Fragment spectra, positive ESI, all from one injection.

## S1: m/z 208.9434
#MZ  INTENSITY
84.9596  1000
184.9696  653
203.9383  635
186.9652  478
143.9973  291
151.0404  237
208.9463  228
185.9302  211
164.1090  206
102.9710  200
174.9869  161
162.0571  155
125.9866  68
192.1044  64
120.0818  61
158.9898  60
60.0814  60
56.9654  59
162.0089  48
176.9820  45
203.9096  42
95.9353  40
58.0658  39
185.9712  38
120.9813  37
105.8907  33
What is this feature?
Likely inorganic or metal-containing ion. Confidence 0.80. tR 79 s.

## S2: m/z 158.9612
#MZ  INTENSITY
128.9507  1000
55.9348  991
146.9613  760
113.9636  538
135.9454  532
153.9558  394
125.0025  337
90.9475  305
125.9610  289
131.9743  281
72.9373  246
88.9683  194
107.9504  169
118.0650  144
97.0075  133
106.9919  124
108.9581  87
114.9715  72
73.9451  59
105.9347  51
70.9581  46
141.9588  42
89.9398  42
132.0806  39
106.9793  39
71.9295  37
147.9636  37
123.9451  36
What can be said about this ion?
Likely inorganic or metal-containing ion. Confidence 0.80. tR 72 s.

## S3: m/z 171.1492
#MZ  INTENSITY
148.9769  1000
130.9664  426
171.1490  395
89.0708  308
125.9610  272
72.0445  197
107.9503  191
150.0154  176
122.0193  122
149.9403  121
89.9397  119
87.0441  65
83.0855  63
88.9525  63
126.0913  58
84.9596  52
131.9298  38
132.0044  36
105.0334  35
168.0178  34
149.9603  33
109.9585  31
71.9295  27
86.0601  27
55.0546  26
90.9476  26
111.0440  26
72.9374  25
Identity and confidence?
Best ion formula, uncertain: C9H19N2O+. A better scan would help confirm this. Much of the strong signal is not assigned to this ion. tR 80 s.

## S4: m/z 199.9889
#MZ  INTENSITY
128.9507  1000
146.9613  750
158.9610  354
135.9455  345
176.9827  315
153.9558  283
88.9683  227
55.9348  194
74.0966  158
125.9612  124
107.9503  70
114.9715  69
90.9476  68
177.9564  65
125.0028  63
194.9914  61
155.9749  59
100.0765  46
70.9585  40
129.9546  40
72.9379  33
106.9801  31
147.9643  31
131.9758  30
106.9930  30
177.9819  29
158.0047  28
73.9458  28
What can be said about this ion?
Likely inorganic or metal-containing ion. Confidence 0.80. tR 81 s.

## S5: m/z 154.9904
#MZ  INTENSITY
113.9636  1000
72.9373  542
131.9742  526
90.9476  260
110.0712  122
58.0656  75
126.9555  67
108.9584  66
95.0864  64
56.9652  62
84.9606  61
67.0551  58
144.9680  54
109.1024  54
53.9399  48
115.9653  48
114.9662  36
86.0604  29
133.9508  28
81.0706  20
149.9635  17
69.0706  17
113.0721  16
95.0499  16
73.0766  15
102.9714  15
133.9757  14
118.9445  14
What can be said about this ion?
Likely inorganic or metal-containing ion. Confidence 0.80. tR 87 s.

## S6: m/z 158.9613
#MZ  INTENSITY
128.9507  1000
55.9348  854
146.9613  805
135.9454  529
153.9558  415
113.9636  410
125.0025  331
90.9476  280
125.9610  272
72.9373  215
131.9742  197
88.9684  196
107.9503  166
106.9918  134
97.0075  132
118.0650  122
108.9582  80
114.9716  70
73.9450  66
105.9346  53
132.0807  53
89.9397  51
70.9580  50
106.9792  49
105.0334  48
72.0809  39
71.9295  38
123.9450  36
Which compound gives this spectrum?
Likely inorganic or metal-containing ion. Confidence 0.80. tR 84 s.

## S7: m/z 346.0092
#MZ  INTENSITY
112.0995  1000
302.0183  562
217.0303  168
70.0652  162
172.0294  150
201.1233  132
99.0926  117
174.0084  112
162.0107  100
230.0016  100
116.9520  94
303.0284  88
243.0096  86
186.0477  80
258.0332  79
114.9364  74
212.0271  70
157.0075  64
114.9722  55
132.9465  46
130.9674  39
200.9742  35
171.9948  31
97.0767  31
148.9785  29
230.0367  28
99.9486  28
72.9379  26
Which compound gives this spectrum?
Precursor loses CO2 to 302.0183. By mass alone: 99.0926 C5H11N2+, 70.0652 C4H8N+. tR 86 s.

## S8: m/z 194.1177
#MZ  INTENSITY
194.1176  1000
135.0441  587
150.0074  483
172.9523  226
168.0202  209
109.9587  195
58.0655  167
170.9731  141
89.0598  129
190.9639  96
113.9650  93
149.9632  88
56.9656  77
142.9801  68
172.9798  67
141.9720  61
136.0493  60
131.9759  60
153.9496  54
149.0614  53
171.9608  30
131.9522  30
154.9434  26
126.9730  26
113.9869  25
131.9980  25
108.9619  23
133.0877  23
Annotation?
Precursor loses C3H9N to 135.0441. Best ion formula, uncertain: C11H16NO2+. tR 83 s.

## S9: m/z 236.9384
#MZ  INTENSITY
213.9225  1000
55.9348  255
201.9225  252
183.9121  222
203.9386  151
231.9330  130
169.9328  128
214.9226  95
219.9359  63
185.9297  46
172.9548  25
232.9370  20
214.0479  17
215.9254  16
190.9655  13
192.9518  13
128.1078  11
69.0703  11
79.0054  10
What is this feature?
Likely inorganic or metal-containing ion. Confidence 0.80. tR 74 s.

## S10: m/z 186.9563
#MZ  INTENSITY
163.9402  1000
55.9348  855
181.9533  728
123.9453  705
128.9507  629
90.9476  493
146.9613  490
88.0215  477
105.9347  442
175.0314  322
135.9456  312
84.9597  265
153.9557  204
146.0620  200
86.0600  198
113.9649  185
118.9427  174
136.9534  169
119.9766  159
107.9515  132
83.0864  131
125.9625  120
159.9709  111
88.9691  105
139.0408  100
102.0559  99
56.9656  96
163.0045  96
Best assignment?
Likely inorganic or metal-containing ion. Confidence 0.80. tR 85 s.

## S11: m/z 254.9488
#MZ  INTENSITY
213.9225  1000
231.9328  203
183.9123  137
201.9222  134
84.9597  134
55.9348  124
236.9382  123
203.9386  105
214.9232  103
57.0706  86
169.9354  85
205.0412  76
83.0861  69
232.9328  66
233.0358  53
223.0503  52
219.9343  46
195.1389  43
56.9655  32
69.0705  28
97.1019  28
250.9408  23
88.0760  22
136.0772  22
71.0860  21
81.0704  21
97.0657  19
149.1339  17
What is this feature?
Likely inorganic or metal-containing ion. Confidence 0.80. tR 72 s.

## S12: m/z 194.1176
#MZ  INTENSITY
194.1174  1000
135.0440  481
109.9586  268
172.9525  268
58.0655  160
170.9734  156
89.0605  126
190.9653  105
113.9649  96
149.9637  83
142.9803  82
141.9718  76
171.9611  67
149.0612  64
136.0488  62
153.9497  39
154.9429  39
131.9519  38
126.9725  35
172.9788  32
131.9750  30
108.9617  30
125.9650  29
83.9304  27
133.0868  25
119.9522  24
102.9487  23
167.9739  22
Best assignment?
Precursor loses C3H9N to 135.0440. Best ion formula, uncertain: C11H16NO2+. tR 73 s.

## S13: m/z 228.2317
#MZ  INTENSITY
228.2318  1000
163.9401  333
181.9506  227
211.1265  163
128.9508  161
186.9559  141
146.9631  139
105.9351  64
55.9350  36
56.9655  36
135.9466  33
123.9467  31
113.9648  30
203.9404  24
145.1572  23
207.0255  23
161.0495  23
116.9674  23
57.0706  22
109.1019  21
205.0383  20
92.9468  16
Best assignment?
Likely inorganic or metal-containing ion. A better scan would help confirm this. Confidence 0.78. tR 75 s.

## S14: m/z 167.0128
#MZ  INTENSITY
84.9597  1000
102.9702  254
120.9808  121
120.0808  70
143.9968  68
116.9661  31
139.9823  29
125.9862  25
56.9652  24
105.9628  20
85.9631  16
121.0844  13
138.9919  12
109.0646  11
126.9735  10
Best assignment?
Likely inorganic or metal-containing ion. Confidence 0.80. tR 86 s.

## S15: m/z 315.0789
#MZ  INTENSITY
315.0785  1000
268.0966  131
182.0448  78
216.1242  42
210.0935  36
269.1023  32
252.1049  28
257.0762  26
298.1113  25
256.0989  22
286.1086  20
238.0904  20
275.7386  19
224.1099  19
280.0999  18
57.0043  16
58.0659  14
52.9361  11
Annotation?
Composition C10H16N2NaO8+; not identified further. A better scan would help confirm this. tR 73 s.

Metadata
Species: Homo sapiens
MS platform: Q Exactive
Study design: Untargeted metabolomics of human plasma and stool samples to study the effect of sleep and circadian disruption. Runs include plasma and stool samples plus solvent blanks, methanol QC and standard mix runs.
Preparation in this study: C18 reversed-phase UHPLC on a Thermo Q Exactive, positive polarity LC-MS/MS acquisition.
Method: C18 RP-UHPLC, positive mode, Q Exactive
Material: blood plasma
Data set: ONR HumanStudy
Tags: Sleep
MassIVE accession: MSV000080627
